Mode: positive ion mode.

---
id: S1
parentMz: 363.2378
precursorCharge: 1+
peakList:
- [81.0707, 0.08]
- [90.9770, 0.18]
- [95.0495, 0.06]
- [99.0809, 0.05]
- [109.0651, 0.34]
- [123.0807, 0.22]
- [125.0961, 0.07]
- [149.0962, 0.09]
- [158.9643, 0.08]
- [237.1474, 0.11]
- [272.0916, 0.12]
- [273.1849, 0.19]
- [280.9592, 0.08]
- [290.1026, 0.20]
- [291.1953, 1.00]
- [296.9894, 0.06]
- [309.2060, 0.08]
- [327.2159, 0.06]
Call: C18H35O7+; most likely C18H34O7 as [M+H]+. No structure assigned. RT = 253 s.
Annotated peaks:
  309.2060 C18H29O4+
  291.1953 C18H27O3+
  273.1849 C18H25O2+
  149.0962 C10H13O+
  125.0961 C8H13O+
  123.0807 C8H11O+
  109.0651 C7H9O+
  99.0809 C6H11O+
  95.0495 C6H7O+
  81.0707 C6H9+

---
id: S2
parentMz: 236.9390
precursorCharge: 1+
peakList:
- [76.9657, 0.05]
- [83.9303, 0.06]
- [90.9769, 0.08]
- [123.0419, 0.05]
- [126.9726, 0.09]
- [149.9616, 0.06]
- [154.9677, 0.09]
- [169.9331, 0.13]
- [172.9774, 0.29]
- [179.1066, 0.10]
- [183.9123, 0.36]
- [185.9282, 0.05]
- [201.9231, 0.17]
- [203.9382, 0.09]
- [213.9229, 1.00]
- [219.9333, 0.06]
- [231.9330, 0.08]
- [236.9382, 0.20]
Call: Reads as inorganic or metal-containing ion. RT = 257 s

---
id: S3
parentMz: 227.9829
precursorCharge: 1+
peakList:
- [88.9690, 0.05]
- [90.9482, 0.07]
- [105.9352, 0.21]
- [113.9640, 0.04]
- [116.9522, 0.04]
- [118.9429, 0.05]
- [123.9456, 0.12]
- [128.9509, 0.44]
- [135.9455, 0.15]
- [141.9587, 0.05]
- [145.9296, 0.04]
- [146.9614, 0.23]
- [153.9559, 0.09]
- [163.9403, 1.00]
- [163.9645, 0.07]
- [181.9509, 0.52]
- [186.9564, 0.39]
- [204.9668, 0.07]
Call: Reads as inorganic or metal-containing ion. RT = 282 s

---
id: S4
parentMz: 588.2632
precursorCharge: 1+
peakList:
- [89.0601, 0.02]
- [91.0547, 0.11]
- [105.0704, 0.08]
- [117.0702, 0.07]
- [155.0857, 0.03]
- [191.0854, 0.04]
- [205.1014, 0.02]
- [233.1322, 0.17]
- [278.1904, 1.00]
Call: Low-mass fragments fit 117.0702 C9H9+, 105.0704 C8H9+, 91.0547 C7H7+. Formula candidates: C25H43NNaO13+ (100% of fragment height); C27H42NO13+ (100% of fragment height). RT = 287 s

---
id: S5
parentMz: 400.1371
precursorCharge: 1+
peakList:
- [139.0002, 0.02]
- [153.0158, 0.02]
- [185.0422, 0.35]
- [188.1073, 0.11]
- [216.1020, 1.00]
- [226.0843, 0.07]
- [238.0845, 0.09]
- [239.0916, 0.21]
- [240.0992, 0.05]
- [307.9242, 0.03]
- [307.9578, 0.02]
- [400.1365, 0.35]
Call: C19H23NNaO7+; most likely C19H23NO7 as [M+Na]+. No structure assigned. RT = 294 s.
Annotated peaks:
  400.1365 C19H23NNaO7+ (precursor)
  240.0992 C13H15NNaO2+
  239.0916 C12H15O5+
  238.0845 C13H13NNaO2+
  226.0843 C12H13NNaO2+
  216.1020 C13H14NO2+
  188.1073 C12H14NO+
  185.0422 C6H10NaO5+

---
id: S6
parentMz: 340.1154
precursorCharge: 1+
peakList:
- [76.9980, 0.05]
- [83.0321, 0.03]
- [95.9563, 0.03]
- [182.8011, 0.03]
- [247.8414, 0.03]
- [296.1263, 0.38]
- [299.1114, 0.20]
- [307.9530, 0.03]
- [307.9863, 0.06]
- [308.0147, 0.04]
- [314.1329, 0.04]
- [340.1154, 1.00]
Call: C17H19NNaO5+; most likely C17H19NO5 as [M+Na]+. No structure assigned. This ion alone may not settle the call. RT = 294 s.
Annotated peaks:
  340.1154 C17H19NNaO5+ (precursor)
  296.1263 C16H19NNaO3+

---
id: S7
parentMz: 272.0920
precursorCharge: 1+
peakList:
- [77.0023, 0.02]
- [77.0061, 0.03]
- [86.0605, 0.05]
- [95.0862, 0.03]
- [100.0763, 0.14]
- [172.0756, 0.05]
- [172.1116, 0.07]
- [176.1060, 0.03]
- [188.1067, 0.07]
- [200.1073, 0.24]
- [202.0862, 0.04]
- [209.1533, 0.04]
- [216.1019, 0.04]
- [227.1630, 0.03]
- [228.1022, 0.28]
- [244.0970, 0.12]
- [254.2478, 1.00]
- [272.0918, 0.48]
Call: The ion is C15H14NO4+. A better scan would help confirm this. RT = 317 s

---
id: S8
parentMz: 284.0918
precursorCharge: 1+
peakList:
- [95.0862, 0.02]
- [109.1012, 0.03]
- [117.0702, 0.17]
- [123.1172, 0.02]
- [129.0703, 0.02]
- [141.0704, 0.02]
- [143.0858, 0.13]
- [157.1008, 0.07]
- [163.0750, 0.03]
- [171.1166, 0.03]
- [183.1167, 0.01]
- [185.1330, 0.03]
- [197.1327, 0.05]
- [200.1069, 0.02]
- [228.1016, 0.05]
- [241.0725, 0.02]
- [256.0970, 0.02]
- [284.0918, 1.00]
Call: Precursor loses CO to 256.0970. Low-mass fragments fit 143.0858 C11H11+, 141.0704 C11H9+, 129.0703 C10H9+, 117.0702 C9H9+, 95.0862 C7H11+. RT = 318 s

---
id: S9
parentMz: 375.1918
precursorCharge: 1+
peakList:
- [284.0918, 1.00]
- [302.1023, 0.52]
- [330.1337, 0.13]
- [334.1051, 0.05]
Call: Ion formula probably C20H27N2O5+. Some main peaks are unassigned, so the spectrum may be mixed. RT = 318 s

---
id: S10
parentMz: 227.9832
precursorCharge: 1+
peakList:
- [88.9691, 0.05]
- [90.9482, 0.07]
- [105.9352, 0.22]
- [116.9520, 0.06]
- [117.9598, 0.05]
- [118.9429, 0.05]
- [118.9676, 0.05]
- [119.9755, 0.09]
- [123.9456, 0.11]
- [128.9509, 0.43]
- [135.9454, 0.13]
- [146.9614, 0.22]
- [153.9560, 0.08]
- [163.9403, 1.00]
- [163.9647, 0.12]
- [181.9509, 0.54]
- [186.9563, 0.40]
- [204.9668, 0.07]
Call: Reads as inorganic or metal-containing ion. RT = 325 s

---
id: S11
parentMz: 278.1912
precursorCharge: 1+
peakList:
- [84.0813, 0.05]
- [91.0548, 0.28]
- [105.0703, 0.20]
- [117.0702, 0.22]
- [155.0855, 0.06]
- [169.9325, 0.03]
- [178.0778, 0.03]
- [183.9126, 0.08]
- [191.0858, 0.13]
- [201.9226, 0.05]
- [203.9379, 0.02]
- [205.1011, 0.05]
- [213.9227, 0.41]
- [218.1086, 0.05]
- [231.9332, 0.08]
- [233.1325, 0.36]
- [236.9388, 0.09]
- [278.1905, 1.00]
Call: The ion is C20H24N+. RT = 340 s.
Annotated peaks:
  278.1905 C20H24N+ (precursor)
  233.1325 C18H17+
  205.1011 C16H13+
  191.0858 C15H11+
  155.0855 C12H11+
  117.0702 C9H9+
  105.0703 C8H9+
  91.0548 C7H7+
  84.0813 C5H10N+

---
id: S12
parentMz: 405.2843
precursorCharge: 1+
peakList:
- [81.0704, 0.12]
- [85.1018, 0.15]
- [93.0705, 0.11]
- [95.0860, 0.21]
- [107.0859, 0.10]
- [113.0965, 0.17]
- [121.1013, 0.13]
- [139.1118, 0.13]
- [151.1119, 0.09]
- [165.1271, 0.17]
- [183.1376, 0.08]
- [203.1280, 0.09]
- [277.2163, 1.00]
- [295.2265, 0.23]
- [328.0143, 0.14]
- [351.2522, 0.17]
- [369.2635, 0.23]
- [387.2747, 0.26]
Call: A weak lead: MG 18:1;O3, C21H40O7, [M+H]+. RT = 342 s.
Annotated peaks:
  387.2747 C21H39O6+
  369.2635 C21H37O5+
  295.2265 C18H31O3+
  277.2163 C18H29O2+
  203.1280 C10H19O4+
  183.1376 C11H19O2+
  165.1271 C11H17O+
  151.1119 C10H15O+
  139.1118 C9H15O+
  121.1013 C9H13+
  113.0965 C7H13O+
  107.0859 C8H11+
  95.0860 C7H11+
  93.0705 C7H9+
  85.1018 C6H13+
  81.0704 C6H9+

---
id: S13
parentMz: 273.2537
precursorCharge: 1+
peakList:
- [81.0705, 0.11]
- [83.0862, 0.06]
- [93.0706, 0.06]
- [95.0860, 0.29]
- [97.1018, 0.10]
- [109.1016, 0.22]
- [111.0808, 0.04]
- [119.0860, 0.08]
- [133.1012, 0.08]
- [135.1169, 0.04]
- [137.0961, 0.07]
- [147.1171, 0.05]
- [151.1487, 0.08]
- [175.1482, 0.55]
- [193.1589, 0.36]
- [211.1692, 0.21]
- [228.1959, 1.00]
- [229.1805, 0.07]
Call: Precursor loses C2H7N to 228.1959. Low-mass fragments fit 109.1016 C8H13+, 97.1018 C7H13+, 83.0862 C6H11+. Formula candidates: C15H33N2O2+ (68% of fragment height). RT = 343 s

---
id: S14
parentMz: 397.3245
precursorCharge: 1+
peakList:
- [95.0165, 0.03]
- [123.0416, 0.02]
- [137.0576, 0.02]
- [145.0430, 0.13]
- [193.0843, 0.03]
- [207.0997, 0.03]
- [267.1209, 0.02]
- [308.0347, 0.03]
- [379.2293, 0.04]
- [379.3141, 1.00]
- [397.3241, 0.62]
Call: Precursor loses H2O to 379.3141. Formula candidates: C23H45N2OS+ (48% of fragment height). RT = 355 s

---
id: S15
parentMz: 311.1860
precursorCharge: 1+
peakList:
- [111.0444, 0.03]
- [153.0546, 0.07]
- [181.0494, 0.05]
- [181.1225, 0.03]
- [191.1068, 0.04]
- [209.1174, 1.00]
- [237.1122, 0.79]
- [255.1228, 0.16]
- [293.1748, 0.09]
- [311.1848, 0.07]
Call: Ion formula probably C17H27O5+. RT = 366 s.
Annotated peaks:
  311.1848 C17H27O5+ (precursor)
  293.1748 C17H25O4+
  255.1228 C13H19O5+
  237.1122 C13H17O4+
  209.1174 C12H17O3+
  181.0494 C9H9O4+
  153.0546 C8H9O3+

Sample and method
Instrument: Q Exactive
Preparation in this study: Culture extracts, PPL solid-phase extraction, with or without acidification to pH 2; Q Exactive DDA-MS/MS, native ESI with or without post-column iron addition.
Run type: pooled QC
Data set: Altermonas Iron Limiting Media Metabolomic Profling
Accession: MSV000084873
